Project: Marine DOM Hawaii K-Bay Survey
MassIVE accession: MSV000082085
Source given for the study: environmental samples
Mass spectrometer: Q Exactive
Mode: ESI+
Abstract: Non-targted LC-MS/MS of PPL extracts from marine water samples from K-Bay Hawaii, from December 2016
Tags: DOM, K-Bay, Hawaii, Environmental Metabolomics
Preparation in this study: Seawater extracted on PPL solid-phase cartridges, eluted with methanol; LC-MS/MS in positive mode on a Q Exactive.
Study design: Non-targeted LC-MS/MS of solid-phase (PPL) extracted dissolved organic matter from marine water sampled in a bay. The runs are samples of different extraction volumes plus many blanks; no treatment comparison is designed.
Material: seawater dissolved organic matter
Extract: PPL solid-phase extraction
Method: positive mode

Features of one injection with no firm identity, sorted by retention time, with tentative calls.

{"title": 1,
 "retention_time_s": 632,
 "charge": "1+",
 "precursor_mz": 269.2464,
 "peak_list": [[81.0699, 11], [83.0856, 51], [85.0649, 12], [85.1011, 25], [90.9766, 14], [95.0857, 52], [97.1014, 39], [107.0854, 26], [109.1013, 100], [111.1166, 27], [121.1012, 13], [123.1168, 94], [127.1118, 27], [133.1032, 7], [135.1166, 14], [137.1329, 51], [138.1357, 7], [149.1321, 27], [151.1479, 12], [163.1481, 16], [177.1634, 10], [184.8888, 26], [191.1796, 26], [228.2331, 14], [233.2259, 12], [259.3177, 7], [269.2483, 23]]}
Neutral losses: 2 H2O to 233.2259. C17H33O2+; most likely C17H32O2 as [M+H]+. No structure assigned.

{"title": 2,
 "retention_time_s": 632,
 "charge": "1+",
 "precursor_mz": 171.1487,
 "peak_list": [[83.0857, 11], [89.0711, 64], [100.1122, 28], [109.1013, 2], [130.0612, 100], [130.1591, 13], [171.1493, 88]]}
C9H19N2O+; most likely C9H18N2O as [M+H]+. No structure assigned.

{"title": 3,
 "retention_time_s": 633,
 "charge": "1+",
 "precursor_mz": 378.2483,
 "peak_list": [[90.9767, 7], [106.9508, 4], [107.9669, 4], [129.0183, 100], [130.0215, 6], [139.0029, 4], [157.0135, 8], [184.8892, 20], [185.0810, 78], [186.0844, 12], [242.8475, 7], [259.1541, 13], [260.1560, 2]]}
Tentatively Tributyl citrate, CCCCOC(=O)CC(O)(CC(=O)OCCCC)C(=O)OCCCC (C18H32O7, [M+NH4]+). Class: Carboxylic acids and derivatives.
Ranked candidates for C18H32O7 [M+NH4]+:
  Tributyl citrate, CCCCOC(=O)CC(O)(CC(=O)OCCCC)C(=O)OCCCC: 69%
  tris(2-methylpropyl) 2-hydroxypropane-1,2,3-tricarboxylate, CC(C)COC(=O)CC(O)(CC(=O)OCC(C)C)C(=O)OCC(C)C: 5%
  dibutyl 2-(1-butylperoxyethenyl)-2-hydroxybutanedioate, C=C(OOCCCC)C(O)(CC(=O)OCCCC)C(=O)OCCCC: 3%
  none of these: 23%

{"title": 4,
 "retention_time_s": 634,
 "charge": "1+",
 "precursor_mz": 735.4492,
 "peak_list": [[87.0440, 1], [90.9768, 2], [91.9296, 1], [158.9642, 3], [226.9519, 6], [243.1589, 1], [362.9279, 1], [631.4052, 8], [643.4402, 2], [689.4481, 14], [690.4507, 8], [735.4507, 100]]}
Neutral losses: CH2O2 to 689.4481. Formula: undetermined. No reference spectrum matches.

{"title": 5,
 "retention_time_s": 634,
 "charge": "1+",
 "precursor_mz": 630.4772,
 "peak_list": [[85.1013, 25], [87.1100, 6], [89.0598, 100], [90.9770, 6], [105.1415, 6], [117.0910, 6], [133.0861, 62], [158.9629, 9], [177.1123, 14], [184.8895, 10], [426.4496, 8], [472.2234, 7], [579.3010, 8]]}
Ion formula probably C31H68NO11+. Class: Organooxygen compounds.
Ranked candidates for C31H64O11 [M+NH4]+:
  CCCCCCCCCCCOCCOCCOCCOCCOCCOCCOCCOCCOCCOCCO: 30%
  CCCCCCCCCCOCC(C)OCCOCCOCCOCCOCCOCCOCCOCCOCCO (in silico): 4%
  none of these: 66%

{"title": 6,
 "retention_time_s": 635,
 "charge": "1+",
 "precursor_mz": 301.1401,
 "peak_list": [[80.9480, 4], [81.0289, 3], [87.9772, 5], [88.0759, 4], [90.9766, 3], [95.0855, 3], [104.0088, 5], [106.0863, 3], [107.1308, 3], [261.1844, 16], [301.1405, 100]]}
Ion formula C16H22NaO4+; adduct and structure open. A better scan would help confirm this.

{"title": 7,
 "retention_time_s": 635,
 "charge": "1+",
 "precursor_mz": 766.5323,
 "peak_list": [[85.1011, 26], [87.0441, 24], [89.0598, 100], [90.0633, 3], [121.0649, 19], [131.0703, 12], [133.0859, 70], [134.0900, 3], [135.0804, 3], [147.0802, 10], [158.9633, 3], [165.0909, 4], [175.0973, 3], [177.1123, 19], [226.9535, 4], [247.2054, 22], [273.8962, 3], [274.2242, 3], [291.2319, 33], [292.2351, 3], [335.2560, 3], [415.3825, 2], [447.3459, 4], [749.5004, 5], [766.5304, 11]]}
Fragment formulas: 133.0859 C6H13O3+, 89.0598 C4H9O2+. [M+NH4]+ of C39H72O13; a weak lead is CCCCCCCCCc1ccc(OCCOCCOCCOCCOCCOCCOCCOCCOCCOCCOCCOCCO)cc1 or something close to it.
Ranked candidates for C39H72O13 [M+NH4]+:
  CCCCCCCCCc1ccc(OCCOCCOCCOCCOCCOCCOCCOCCOCCOCCOCCOCCO)cc1: 33%
  CCCCCCC(C)(C)c1ccc(OCCOCCOCCOCCOCCOCCOCCOCCOCCOCCOCCOCCO)cc1: 4%
  none of these: 63%

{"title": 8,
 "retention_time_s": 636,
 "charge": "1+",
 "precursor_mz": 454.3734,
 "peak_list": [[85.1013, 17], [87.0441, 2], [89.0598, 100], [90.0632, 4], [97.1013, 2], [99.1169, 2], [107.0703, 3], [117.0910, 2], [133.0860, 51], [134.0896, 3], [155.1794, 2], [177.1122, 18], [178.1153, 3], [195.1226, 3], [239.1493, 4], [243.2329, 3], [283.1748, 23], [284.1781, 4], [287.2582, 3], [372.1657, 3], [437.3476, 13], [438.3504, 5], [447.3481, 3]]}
Neutral losses: NH3 to 437.3476. [M+NH4]+ of C23H48O7; a weak lead is CCCCCCCCCCCOCCOCCOCCOCCOCCOCCO or something close to it. Class: Organooxygen compounds.
Ranked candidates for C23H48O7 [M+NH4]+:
  CCCCCCCCCCCOCCOCCOCCOCCOCCOCCO: 66%
  none of these: 34%

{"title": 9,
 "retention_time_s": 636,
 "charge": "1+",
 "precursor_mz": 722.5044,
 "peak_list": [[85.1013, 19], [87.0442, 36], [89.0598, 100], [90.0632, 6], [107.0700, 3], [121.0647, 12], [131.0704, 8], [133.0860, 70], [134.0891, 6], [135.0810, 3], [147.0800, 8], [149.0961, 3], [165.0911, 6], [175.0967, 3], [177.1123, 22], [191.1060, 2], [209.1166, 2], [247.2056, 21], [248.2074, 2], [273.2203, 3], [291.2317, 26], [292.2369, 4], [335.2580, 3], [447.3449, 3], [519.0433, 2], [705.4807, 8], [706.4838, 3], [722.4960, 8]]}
Assigned ions: 291.2317 C19H31O2+, 133.0860 C6H13O3+, 89.0598 C4H9O2+, 87.0442 C4H7O2+. [M+NH4]+ of C37H68O12; a weak lead is CCCCCCCCCc1ccc(OCCOCCOCCOCCOCCOCCOCCOCCOCCOCCOCCO)cc1 or something close to it. Class: Phenol ethers.
Ranked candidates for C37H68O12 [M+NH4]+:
  CCCCCCCCCc1ccc(OCCOCCOCCOCCOCCOCCOCCOCCOCCOCCOCCO)cc1: 37%
  CCCCCCC(C)(C)c1ccc(OCCOCCOCCOCCOCCOCCOCCOCCOCCOCCOCCO)cc1: 11%
  CCC(C)CCC(CC)c1ccc(OCCOCCOCCOCCOCCOCCOCCOCCOCCOCCOCCO)cc1: 6%
  none of these: 46%

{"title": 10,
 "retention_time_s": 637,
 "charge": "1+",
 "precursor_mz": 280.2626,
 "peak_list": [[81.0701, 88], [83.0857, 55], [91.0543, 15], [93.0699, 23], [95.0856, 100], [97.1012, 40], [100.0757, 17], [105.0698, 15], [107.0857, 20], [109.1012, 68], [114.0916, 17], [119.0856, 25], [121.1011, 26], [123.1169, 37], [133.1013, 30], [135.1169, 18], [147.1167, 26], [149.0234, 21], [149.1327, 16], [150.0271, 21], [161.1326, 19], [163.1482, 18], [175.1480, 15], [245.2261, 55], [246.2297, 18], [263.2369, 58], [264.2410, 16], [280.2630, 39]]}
Neutral losses: NH3 to 263.2369, H2O + NH3 to 245.2261. Main product ions: 263.2369 C18H31O+, 245.2261 C18H29+, 109.1012 C8H13+, 95.0856 C7H11+, 83.0857 C6H11+, 81.0701 C6H9+. Likely the lipid FA 18:2 amide (C18H33NO, [M+H]+).

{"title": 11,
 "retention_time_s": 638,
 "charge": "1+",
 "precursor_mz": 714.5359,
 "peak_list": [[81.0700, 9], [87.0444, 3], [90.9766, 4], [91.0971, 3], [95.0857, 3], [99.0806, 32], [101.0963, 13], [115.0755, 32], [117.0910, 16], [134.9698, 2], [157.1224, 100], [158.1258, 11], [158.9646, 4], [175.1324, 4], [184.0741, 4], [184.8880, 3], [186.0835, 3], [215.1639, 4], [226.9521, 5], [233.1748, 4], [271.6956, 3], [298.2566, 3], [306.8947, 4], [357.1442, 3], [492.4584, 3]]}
Ion formula probably C36H76NO12+.
Ranked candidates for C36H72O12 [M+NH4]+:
  C=CCOCC(C)OCC(C)OCC(C)OCC(C)OCC(C)OCC(C)OCC(C)OCC(C)OCC(C)OCC(C)OCC(C)O (in silico): 17%
  none of these: 83%

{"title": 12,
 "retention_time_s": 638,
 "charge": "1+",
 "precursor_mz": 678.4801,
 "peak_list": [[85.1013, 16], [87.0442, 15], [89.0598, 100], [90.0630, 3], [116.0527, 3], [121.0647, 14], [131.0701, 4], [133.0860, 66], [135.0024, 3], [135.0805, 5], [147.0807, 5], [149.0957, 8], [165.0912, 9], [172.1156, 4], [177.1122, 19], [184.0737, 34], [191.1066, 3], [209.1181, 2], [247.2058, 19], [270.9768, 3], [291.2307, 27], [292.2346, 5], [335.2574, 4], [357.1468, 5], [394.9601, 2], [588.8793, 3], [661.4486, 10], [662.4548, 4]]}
Formula: undetermined. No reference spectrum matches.

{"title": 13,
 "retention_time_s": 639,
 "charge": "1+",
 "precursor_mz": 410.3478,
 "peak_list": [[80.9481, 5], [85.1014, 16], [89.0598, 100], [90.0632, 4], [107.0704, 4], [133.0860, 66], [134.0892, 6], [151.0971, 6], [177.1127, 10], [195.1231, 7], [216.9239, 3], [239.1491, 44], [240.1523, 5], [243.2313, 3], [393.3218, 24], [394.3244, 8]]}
Neutral losses: NH3 to 393.3218. [M+NH4]+ of C21H44O6; a weak lead is 2-[2-[2-[2-(2-undecoxyethoxy)ethoxy]ethoxy]ethoxy]ethanol, CCCCCCCCCCCOCCOCCOCCOCCOCCO or something close to it.
Ranked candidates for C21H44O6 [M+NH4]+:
  2-[2-[2-[2-(2-undecoxyethoxy)ethoxy]ethoxy]ethoxy]ethanol, CCCCCCCCCCCOCCOCCOCCOCCOCCO: 66%
  CC(C)CCCCCCCCOCCOCCOCCOCCOCCO: 5%
  none of these: 29%

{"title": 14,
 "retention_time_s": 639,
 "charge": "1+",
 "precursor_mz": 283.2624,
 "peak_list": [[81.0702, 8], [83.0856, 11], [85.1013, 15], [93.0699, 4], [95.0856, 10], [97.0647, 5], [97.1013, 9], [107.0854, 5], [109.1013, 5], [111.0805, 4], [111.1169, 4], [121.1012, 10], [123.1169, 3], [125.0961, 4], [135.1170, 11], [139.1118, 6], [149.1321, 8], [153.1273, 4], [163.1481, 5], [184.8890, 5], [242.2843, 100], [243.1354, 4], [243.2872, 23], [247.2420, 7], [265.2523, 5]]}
C18H35O2+; most likely C18H34O2 as [M+H]+. No structure assigned.

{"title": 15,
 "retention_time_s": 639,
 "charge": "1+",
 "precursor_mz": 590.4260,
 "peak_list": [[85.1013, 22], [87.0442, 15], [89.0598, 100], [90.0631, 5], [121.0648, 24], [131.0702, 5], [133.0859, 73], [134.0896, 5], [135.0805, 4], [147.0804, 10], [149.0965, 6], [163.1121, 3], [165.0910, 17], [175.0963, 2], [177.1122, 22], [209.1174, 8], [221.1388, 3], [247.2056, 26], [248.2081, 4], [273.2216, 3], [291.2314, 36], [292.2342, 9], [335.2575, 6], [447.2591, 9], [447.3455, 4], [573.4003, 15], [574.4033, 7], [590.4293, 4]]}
Neutral losses: NH3 to 573.4003. [M+NH4]+ of C31H56O9; a weak lead is CCCCCCCCCc1ccc(OCCOCCOCCOCCOCCOCCOCCOCCO)cc1 or something close to it.
Ranked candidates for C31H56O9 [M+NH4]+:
  CCCCCCCCCc1ccc(OCCOCCOCCOCCOCCOCCOCCOCCO)cc1: 30%
  CCCCCCC(C)(C)c1ccc(OCCOCCOCCOCCOCCOCCOCCOCCO)cc1: 20%
  none of these: 50%

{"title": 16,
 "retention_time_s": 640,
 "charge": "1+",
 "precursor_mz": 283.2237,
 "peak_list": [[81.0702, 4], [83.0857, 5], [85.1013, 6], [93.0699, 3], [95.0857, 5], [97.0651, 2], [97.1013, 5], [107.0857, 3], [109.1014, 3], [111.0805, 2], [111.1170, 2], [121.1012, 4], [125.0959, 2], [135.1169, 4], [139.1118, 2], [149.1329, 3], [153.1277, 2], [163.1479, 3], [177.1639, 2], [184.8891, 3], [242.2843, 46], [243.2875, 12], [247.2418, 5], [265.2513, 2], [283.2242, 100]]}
Ion formula probably C15H32NaO3+. Another ion of the same compound would help confirm this.

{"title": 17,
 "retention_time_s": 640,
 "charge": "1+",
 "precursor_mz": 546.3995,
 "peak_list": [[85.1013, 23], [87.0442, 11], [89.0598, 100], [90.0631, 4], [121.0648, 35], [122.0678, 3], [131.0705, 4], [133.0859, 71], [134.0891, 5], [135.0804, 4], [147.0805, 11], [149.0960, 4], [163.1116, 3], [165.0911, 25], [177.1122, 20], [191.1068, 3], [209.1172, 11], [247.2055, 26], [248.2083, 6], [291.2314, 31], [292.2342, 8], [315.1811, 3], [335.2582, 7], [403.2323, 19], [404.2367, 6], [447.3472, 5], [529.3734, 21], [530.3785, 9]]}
Neutral losses: NH3 to 529.3734. [M+NH4]+ of C29H52O8; a weak lead is CCCCCCCCCc1ccc(OCCOCCOCCOCCOCCOCCOCCO)cc1 or something close to it. Class: Benzene and substituted derivatives.
Ranked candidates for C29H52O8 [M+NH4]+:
  CCCCCCCCCc1ccc(OCCOCCOCCOCCOCCOCCOCCO)cc1: 22%
  CCCCCCC(C)(C)c1ccc(OCCOCCOCCOCCOCCOCCOCCO)cc1: 18%
  none of these: 60%

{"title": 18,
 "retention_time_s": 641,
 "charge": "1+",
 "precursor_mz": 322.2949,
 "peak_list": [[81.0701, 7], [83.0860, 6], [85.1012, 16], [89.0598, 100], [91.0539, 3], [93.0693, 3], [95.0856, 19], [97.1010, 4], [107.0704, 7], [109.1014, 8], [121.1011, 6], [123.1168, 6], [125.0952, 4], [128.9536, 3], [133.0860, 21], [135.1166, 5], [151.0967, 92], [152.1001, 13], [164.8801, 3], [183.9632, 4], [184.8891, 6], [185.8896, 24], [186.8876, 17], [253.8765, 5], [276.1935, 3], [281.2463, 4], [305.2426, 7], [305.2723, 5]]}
[M+NH4]+ of C17H36O4; a weak lead is 2-[2-(2-undecoxyethoxy)ethoxy]ethanol, CCCCCCCCCCCOCCOCCOCCO or something close to it.
Ranked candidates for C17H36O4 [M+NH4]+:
  2-[2-(2-undecoxyethoxy)ethoxy]ethanol, CCCCCCCCCCCOCCOCCOCCO: 65%
  2-[2-[2-(9-methyldecoxy)ethoxy]ethoxy]ethanol, CC(C)CCCCCCCCOCCOCCOCCO: 7%
  none of these: 28%

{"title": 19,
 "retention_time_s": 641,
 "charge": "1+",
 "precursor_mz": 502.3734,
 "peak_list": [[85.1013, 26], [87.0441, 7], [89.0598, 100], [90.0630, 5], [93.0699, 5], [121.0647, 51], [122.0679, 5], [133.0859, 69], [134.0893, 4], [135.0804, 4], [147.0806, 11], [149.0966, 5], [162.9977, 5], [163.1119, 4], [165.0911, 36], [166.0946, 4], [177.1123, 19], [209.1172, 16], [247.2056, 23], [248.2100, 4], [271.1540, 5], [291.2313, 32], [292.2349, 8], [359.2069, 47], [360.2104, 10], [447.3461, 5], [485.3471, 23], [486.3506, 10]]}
Neutral losses: NH3 to 485.3471. Fragment formulas: 485.3471 C27H49O7+, 359.2069 C18H31O7+, 247.2056 C17H27O+, 165.0911 C10H13O2+, 121.0647 C8H9O+, 85.1013 C6H13+. [M+NH4]+ of C27H48O7; a weak lead is CCCCCCCCCc1ccc(OCCOCCOCCOCCOCCOCCO)cc1 or something close to it. Class: Benzene and substituted derivatives.
Ranked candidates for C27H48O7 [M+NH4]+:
  CCCCCCC(C)(C)c1ccc(OCCOCCOCCOCCOCCOCCO)cc1: 21%
  CCCCCCCCCc1ccc(OCCOCCOCCOCCOCCOCCO)cc1: 14%
  none of these: 65%
